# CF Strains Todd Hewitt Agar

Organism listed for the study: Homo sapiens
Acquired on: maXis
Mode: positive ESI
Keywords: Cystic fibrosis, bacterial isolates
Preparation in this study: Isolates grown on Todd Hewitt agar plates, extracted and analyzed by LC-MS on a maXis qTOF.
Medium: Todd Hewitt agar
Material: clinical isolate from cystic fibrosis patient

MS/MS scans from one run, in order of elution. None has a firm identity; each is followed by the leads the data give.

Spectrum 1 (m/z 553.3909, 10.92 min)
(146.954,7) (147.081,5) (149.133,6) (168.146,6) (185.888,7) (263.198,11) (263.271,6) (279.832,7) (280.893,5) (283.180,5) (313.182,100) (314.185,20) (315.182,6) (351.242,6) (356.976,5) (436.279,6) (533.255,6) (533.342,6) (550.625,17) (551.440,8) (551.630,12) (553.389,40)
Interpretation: Best ion formula, uncertain: C33H54NaO5+. This scan alone may not settle the call.

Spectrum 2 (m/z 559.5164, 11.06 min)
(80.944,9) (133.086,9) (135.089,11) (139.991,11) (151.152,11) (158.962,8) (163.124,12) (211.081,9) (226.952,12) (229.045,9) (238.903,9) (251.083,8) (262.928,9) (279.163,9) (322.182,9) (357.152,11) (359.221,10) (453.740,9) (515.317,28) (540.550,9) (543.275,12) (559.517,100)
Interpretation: Best ion formula, uncertain: C34H68N2NaO2+. This ion alone may not settle the call.

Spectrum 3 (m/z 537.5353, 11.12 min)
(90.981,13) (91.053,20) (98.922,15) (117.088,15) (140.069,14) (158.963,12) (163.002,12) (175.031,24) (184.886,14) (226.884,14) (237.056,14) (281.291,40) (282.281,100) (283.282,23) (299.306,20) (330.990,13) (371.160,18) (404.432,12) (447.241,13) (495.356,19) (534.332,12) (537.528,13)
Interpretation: Main product ions: 299.306 C18H39N2O+, 91.053 C7H7+. Best ion formula, uncertain: C34H69N2O2+. Much of the strong signal is not assigned to this ion.

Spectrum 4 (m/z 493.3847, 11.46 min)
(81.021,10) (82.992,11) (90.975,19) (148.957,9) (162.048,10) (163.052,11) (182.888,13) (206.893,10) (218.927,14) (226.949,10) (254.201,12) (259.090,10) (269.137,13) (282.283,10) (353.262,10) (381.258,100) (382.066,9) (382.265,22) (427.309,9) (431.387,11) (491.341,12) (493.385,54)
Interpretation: Likely formula C28H54O5 ([M+Na]+, ion C28H54NaO5+). This scan alone may not settle the call. (p = 0.74).
Structure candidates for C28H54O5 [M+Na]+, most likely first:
2-ethylhexyl 6-[6-(2-ethylhexoxy)-6-oxohexoxy]hexanoate, CCCCC(CC)COC(=O)CCCCCOCCCCCC(=O)OCC(CC)CCCC, p=0.15
other, p=0.85

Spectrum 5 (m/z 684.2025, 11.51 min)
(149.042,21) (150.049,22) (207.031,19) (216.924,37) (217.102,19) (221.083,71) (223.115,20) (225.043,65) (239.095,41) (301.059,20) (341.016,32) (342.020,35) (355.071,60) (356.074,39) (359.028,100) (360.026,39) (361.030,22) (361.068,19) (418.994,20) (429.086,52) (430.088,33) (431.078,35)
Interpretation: Reads as siloxane background ion. This scan alone may not settle the call. (p = 0.93)

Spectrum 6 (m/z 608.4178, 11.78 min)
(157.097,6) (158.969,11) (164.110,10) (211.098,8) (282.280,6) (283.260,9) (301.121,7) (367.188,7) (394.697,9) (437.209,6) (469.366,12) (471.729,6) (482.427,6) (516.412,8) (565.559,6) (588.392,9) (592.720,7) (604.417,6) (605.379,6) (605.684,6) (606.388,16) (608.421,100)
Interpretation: Best ion formula, uncertain: C38H55N3NaO2+. This ion alone may not settle the call.

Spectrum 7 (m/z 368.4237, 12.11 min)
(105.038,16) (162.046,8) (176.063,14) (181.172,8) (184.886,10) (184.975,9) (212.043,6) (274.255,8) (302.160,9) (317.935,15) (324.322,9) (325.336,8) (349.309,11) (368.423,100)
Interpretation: Best ion formula, uncertain: C25H54N+. This scan alone may not settle the call.

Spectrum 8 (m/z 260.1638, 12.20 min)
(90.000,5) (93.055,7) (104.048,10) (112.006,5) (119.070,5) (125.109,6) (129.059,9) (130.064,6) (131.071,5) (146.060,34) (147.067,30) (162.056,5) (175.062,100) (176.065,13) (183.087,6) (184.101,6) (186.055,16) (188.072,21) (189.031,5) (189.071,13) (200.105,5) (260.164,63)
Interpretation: Assigned ions: 146.060 C9H8NO+, 104.048 C7H6N+. [M+H]+ of C16H21NO2; a weak lead is 2-heptyl-3-hydroxy-4(1H)-Quinolone, CCCCCCCc1nc2ccccc2c(O)c1O or something close to it. Likely class: Quinolines and derivatives. (p = 0.58).
Structure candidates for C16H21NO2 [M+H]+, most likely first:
2-heptyl-3-hydroxy-4(1H)-Quinolone, CCCCCCCc1nc2ccccc2c(O)c1O, p=0.41
other, p=0.59

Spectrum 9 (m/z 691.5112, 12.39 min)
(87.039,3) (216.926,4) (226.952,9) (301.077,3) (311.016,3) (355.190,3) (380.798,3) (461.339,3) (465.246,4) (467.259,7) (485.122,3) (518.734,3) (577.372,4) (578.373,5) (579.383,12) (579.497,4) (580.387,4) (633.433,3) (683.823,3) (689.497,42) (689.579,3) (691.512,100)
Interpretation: Best ion formula, uncertain: C39H72NaO8+. This ion alone may not settle the call.

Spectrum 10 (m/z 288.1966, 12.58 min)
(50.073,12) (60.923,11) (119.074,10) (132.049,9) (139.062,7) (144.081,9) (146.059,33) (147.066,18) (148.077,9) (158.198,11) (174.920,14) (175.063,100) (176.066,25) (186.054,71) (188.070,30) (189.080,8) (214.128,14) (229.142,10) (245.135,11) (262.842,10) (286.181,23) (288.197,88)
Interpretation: Main product ions: 188.070 C11H10NO2+, 146.059 C9H8NO+. Ion formula C18H26NO2+; adduct and structure open.

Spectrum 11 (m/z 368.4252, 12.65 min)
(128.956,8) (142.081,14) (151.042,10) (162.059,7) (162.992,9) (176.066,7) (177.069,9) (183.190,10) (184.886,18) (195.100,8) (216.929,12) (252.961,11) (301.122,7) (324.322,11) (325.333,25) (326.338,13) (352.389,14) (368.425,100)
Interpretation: Best ion formula, uncertain: C25H54N+. Much of the strong signal is not assigned to this ion.

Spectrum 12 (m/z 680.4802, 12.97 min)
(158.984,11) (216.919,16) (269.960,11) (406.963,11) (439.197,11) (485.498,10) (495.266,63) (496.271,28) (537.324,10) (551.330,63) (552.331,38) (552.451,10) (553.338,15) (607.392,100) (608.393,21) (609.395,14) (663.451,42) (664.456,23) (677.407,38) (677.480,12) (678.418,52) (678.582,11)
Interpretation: Losses from the precursor: NH3 to 663.451. Peaks explained: 607.392 C38H56O4P+, 495.266 C30H40O4P+. [M+NH4]+ of C42H63O4P, probably Tris(2,4-di-tert-butylphenyl)phosphate, CC(C)(C)c1ccc(OP(=O)(Oc2ccc(C(C)(C)C)cc2C(C)(C)C)Oc2ccc(C(C)(C)C)cc2C(C)(C)C)c(C(C)(C)C)c1. Likely class: Organic phosphoric acids and derivatives. (p = 0.78).
Structure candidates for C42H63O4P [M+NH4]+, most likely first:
Tris(2,4-di-tert-butylphenyl)phosphate, CC(C)(C)c1ccc(OP(=O)(Oc2ccc(C(C)(C)C)cc2C(C)(C)C)Oc2ccc(C(C)(C)C)cc2C(C)(C)C)c(C(C)(C)C)c1, p=0.78
other, p=0.22

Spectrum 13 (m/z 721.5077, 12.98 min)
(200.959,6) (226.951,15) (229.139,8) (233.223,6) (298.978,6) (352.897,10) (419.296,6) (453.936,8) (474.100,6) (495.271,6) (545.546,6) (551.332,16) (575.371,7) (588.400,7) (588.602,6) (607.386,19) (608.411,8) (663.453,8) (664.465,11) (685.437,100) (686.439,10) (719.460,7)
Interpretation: Best ion formula, uncertain: C44H70N2O4P+. This ion alone may not settle the call. Much of the strong signal is not assigned to this ion.

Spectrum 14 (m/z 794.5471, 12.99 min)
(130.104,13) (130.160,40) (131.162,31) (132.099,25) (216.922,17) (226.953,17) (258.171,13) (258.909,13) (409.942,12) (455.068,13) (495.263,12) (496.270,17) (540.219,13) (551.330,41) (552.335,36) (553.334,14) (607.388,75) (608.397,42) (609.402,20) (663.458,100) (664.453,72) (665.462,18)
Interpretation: Small ions: 130.160 C8H20N+. No confident formula. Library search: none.

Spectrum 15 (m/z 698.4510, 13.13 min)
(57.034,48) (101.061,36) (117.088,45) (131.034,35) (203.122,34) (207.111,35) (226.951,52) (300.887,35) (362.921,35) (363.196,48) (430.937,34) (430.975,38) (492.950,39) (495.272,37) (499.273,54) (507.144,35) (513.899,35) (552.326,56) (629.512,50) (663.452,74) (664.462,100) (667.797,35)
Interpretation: Losses from the precursor: H2S to 664.462. Small ions: 101.061 C5H9O2+, 57.034 C3H5O+. No confident formula. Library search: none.

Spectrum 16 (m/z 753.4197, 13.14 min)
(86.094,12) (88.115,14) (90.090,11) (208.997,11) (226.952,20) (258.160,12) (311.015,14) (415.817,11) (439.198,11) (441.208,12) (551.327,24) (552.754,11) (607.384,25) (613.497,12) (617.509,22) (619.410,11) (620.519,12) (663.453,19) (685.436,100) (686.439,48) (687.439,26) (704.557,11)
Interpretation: Small ions: 90.090 C4H12NO+. No confident formula. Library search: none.

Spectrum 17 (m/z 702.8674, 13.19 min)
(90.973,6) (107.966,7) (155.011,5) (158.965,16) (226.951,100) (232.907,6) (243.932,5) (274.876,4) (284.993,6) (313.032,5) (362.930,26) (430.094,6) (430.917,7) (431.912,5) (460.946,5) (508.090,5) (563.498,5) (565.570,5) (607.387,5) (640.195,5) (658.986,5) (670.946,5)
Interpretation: Likely salt cluster ion: C10H6O16F6Na9+. This scan alone may not settle the call. (p = 0.89)

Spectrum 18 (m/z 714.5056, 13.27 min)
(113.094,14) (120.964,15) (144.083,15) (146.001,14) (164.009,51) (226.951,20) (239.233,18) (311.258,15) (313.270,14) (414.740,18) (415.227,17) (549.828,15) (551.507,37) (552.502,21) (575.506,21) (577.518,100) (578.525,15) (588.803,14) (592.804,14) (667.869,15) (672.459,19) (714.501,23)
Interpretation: Losses from the precursor: C3H6 to 672.459. Ion formula C37H74NNaO8P+; adduct and structure open. This ion alone may not settle the call.
